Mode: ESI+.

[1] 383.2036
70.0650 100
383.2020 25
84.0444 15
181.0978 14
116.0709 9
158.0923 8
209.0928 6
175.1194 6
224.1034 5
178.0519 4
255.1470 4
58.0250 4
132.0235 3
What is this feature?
[M+H]+ of C16H26N6O5; a weak lead is PyroGlu-Pro-Arg, NC(N)=NCCCC(NC(=O)C1CCCN1C(=O)C1CCC(=O)N1)C(=O)O or something close to it. Class: Polypeptides. Retention time: 564 s. CE 50.
Possible structures for C16H26N6O5 [M+H]+ (probability): PyroGlu-Pro-Arg, NC(N)=NCCCC(NC(=O)C1CCCN1C(=O)C1CCC(=O)N1)C(=O)O 59%; none of these 41%
Fragment ions: 70.0650 C4H8N+; 84.0444 C4H6NO+; 116.0709 C5H10NO2+; 158.0923 C6H12N3O2+; 175.1194 C6H15N4O2+; 181.0978 C9H13N2O2+; 209.0928 C10H13N2O3+; 224.1034 C10H14N3O3+; 383.2020 precursor

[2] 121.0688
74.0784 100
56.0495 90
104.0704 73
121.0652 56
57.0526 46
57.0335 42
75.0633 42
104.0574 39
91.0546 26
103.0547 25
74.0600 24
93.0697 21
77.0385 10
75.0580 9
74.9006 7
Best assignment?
Composition C4H10NO3+; not identified further. What was isolated is the M+1 isotope of that ion. Retention time: 564 s. CE 50.

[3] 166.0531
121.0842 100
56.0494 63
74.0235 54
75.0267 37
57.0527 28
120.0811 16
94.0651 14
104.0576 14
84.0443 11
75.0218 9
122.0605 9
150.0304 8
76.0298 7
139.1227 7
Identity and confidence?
Composition C5H12NO3S+; not identified further. Some main peaks are unassigned, so the spectrum may be mixed. Retention time: 564 s. CE 50.

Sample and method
Organism: Escherichia coli
Mass spectrometer: Thermo Orbitrap Exploris 240
This injection: material: culture supernatant; time: 0 h; strain: clinical isolate; treatment: untreated growth control
Project: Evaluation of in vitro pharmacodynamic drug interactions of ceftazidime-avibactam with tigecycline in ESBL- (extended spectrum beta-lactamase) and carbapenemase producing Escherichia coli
